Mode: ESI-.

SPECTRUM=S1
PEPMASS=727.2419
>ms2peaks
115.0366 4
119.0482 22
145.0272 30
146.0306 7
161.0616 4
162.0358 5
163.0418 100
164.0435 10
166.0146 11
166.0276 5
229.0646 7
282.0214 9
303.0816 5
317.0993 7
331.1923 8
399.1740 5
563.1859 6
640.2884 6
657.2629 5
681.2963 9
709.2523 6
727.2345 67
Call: Ion formula probably C40H39O13-. Some main peaks are unassigned, so the spectrum may be mixed. Elutes at 17 s. Collision energy 20.

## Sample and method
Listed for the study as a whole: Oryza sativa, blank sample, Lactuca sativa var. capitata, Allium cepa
Acquired on: Waters Xevo G2 Q-Tof
Sample: tissue: spike inflorescence; organism: Zingiber mioga
Dataset: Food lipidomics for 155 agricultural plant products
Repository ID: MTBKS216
